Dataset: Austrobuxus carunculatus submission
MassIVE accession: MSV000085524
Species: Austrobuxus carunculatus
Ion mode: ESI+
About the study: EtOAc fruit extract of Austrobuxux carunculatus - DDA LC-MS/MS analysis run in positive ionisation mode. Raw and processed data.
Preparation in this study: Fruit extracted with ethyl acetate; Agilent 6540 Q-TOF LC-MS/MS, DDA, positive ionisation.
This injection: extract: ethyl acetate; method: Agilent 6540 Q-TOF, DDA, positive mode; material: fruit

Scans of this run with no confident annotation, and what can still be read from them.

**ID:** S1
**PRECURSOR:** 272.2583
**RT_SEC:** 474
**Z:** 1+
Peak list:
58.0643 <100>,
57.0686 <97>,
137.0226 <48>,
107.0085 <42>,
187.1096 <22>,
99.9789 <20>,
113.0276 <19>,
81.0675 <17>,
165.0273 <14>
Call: Ion C16H34NO2+, likely [M+H]+ of C16H33NO2; structure open.

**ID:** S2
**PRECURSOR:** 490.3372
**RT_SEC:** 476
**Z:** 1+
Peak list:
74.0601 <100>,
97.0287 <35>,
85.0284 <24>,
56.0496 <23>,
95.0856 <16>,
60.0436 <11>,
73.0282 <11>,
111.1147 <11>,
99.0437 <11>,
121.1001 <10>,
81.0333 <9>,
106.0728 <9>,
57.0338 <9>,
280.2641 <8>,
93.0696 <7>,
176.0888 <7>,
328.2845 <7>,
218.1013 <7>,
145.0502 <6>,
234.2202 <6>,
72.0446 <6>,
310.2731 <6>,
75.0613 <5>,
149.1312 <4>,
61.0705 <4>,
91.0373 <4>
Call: Candidate ion formulas, none certain: C25H48NO8+, score 0.64. Under C25H48NO8+: fragments: 328.2845 C19H38NO3+, 310.2731 C19H36NO2+, 280.2641 C18H34NO+, 218.1013 C9H16NO5+, 145.0502 C6H9O4+, 121.1001 C9H13+, 99.0437 C5H7O2+, 97.0287 C5H5O2+, 95.0856 C7H11+, 93.0696 C7H9+, 85.0284 C4H5O2+, 81.0333 C5H5O+, 74.0601 C3H8NO+, 73.0282 C3H5O2+, 72.0446 C3H6NO+, 60.0436 C2H6NO+, 57.0338 C3H5O+, 56.0496 C3H6N+. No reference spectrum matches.

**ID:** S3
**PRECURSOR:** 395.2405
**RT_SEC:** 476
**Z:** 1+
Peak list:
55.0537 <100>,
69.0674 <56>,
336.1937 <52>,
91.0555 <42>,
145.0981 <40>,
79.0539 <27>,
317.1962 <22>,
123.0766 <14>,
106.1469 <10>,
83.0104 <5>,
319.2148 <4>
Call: Fragments with one fitting formula: 79.0539 C6H7+, 55.0537 C4H7+. Formula: undetermined. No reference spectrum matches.

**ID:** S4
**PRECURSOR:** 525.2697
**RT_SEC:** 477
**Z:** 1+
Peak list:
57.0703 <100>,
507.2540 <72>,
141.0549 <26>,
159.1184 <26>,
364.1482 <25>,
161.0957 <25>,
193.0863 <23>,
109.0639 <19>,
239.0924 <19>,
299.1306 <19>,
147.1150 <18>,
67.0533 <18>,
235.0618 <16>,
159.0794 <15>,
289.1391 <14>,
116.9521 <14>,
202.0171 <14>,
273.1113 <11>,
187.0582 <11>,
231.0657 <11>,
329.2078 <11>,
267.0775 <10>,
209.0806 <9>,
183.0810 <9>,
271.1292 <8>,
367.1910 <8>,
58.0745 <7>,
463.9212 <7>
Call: Fragments with one fitting formula: 141.0549 C7H9O3+, 57.0703 C4H9+. Formula: undetermined. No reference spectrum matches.

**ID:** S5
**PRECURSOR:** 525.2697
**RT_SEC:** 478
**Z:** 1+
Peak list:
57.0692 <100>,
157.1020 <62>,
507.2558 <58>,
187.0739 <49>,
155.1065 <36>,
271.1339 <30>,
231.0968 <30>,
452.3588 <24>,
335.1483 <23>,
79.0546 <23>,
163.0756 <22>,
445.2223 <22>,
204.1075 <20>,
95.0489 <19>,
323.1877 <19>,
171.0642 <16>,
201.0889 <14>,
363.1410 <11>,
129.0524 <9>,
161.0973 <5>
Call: Fragments with one fitting formula: 155.1065 C9H15O2+, 95.0489 C6H7O+, 79.0546 C6H7+, 57.0692 C4H9+. Formula: undetermined. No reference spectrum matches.

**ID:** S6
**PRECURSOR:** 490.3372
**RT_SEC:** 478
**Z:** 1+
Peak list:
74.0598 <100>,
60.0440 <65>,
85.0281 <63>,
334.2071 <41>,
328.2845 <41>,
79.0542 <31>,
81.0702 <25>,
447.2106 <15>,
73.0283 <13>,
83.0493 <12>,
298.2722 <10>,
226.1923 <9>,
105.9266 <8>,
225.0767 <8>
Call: Mass differences fit C6H10O5 to 328.2845. Candidate ion formulas, none certain: C25H48NO8+, score 0.75. Under C25H48NO8+: fragment formulas: 328.2845 C19H38NO3+, 85.0281 C4H5O2+, 83.0493 C5H7O+, 81.0702 C6H9+, 79.0542 C6H7+, 74.0598 C3H8NO+, 73.0283 C3H5O2+, 60.0440 C2H6NO+. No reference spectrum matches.

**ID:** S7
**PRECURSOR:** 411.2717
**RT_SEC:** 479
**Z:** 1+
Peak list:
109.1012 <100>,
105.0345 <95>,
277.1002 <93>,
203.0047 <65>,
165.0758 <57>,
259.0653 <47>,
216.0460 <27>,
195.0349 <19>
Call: Fragments with one fitting formula: 165.0758 C6H13O5+, 109.1012 C8H13+. Formula: undetermined. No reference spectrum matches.

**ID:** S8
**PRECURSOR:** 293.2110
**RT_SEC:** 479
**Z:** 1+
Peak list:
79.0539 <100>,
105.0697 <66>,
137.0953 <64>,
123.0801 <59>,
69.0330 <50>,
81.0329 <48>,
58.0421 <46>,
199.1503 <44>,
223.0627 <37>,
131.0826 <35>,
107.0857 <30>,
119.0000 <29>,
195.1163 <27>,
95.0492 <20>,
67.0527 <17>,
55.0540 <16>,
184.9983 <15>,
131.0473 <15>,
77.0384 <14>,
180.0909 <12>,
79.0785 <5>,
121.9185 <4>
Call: Ion C18H29O3+, likely [M+H]+ of C18H28O3; structure open.
Fragment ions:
  195.1163: C15H15+ (loss of C3H14O3)
  137.0953: C9H13O+
  123.0801: C8H11O+
  107.0857: C8H11+
  105.0697: C8H9+
  95.0492: C6H7O+
  81.0329: C5H5O+
  79.0539: C6H7+
  77.0384: C6H5+
  69.0330: C4H5O+
  55.0540: C4H7+

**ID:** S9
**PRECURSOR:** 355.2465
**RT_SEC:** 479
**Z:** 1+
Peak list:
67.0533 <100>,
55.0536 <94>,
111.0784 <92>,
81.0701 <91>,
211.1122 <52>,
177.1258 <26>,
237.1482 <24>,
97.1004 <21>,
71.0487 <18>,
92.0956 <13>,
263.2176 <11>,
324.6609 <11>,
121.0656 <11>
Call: Fragments with one fitting formula: 81.0701 C6H9+, 71.0487 C4H7O+, 55.0536 C4H7+. Formula: undetermined. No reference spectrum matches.

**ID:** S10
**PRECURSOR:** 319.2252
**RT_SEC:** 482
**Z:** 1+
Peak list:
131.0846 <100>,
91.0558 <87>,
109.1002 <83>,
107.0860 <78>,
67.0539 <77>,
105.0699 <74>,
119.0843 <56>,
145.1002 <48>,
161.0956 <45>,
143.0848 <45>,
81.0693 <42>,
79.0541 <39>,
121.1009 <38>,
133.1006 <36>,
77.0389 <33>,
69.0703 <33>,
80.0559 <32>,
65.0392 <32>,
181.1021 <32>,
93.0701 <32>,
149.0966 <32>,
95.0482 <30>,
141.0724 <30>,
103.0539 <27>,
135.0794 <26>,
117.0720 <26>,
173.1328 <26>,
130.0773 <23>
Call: Fragments with one fitting formula: 173.1328 C13H17+, 143.0848 C11H11+, 133.1006 C10H13+, 121.1009 C9H13+, 107.0860 C8H11+, 105.0699 C8H9+, 103.0539 C8H7+, 93.0701 C7H9+, 81.0693 C6H9+, 79.0541 C6H7+, 77.0389 C6H5+, 69.0703 C5H9+, 67.0539 C5H7+. Formula: undetermined. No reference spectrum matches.

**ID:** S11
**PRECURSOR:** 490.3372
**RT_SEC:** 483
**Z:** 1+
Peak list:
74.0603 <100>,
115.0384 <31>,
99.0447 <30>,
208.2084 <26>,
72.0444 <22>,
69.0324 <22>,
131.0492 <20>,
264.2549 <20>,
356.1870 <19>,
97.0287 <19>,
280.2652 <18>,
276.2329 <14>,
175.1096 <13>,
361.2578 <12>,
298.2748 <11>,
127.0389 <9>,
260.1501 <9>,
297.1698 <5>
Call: Fragments with one fitting formula: 127.0389 C6H7O3+, 115.0384 C5H7O3+, 97.0287 C5H5O2+, 74.0603 C3H8NO+, 72.0444 C3H6NO+. Formula: undetermined. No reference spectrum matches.

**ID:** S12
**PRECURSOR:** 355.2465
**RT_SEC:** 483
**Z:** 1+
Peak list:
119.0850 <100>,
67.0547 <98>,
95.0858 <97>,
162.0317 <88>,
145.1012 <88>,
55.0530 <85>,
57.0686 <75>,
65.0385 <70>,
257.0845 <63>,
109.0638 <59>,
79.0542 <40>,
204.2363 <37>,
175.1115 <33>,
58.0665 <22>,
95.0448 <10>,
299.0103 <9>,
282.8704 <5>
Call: Ion C18H36NaO5+, likely [M+Na]+ of C18H36O5; structure open. Another ion of the same compound would help confirm this.
Fragment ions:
  175.1115: C12H15O+
  145.1012: C11H13+
  119.0850: C9H11+
  109.0638: C7H9O+
  95.0858: C7H11+
  79.0542: C6H7+
  67.0547: C5H7+
  65.0385: C5H5+

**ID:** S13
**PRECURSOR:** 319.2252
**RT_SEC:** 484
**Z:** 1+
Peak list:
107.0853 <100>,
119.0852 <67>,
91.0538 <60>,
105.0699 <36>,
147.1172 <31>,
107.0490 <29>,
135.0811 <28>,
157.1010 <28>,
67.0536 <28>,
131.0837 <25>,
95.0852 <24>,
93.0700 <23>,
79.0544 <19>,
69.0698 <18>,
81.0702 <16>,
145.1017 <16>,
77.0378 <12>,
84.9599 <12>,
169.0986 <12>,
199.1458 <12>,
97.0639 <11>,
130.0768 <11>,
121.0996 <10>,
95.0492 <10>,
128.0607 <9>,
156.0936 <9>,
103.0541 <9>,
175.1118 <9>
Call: Fragments with one fitting formula: 157.1010 C12H13+, 147.1172 C11H15+, 119.0852 C9H11+, 107.0853 C8H11+, 107.0490 C7H7O+, 105.0699 C8H9+, 103.0541 C8H7+, 95.0852 C7H11+, 95.0492 C6H7O+, 93.0700 C7H9+, 91.0538 C7H7+, 81.0702 C6H9+, 79.0544 C6H7+, 77.0378 C6H5+, 69.0698 C5H9+, 67.0536 C5H7+. Formula: undetermined. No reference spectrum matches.

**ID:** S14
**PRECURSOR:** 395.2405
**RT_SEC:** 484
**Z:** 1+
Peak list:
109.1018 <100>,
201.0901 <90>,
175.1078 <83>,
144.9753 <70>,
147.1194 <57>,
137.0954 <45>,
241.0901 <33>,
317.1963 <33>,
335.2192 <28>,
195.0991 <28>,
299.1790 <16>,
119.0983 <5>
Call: Best ion formula, uncertain: C20H36NaO6+.
Fragment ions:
  335.2192: C18H32NaO4+ (loss of C2H4O2)
  317.1963: C16H29O6+ (loss of C4H7Na)
  201.0901: C13H13O2+
  195.0991: C9H16NaO3+
  137.0954: C9H13O+
  109.1018: C8H13+

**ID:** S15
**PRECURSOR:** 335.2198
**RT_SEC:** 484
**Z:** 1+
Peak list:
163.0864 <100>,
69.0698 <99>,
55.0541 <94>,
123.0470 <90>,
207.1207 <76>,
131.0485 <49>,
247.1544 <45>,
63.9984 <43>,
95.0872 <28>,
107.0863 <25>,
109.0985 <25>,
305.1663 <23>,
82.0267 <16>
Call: Best ion formula, uncertain: C18H32NaO4+. The call may need more than this one scan. Much of the strong signal is not assigned to this ion.

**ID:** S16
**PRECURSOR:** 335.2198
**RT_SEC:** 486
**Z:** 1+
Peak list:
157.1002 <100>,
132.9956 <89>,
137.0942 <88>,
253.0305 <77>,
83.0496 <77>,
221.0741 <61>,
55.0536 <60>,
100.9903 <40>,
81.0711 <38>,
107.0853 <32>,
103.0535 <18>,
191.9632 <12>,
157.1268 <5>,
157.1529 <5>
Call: Likely the lipid FA 18:2;O2 (C18H32O4, [M+Na]+). Another ion of the same compound would help confirm this.
Fragment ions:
  157.1002: C12H13+
  137.0942: C7H14NaO+
  107.0853: C8H11+
  103.0535: C8H7+
  83.0496: C5H7O+
  55.0536: C4H7+

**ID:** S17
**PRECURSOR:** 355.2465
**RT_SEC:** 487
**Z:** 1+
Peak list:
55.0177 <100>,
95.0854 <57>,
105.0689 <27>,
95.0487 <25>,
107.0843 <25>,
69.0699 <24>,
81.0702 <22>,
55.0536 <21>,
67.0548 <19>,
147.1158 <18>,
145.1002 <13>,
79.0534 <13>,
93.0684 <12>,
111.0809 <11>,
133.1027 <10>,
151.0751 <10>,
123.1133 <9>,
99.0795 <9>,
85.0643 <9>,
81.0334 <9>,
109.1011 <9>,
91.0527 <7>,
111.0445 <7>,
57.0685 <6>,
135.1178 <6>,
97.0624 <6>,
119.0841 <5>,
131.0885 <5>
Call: Ion C18H36NaO5+, likely [M+Na]+ of C18H36O5; structure open. Another ion of the same compound would help confirm this.
Fragment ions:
  151.0751: C9H11O2+
  147.1158: C11H15+
  145.1002: C11H13+
  111.0809: C7H11O+
  111.0445: C6H7O2+
  109.1011: C8H13+
  105.0689: C8H9+
  99.0795: C6H11O+
  97.0624: C4H10NaO+
  95.0854: C7H11+
  95.0487: C6H7O+
  85.0643: C5H9O+
  81.0702: C6H9+
  81.0334: C5H5O+
  79.0534: C6H7+
  69.0699: C5H9+
  67.0548: C5H7+
  55.0536: C4H7+
  55.0177: C3H3O+

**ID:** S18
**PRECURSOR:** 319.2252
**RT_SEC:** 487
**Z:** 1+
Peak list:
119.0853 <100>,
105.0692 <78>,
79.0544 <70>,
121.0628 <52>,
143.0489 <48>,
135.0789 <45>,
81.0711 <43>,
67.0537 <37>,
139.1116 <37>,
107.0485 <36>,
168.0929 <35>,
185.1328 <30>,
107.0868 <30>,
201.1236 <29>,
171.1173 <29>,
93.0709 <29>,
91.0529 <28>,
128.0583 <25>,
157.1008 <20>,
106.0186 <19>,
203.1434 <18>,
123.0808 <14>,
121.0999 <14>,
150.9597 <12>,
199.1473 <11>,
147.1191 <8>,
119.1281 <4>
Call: Fragments with one fitting formula: 157.1008 C12H13+, 139.1116 C9H15O+, 123.0808 C8H11O+, 119.0853 C9H11+, 105.0692 C8H9+, 79.0544 C6H7+, 67.0537 C5H7+. Formula: undetermined. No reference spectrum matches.

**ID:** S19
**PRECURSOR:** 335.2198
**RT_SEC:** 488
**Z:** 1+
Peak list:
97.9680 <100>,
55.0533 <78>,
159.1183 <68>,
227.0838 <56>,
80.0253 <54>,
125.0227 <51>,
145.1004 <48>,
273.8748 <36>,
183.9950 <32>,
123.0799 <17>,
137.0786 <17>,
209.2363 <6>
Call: Ion formula C18H32NaO4+; adduct and structure open. Another ion of the same compound would help confirm this.
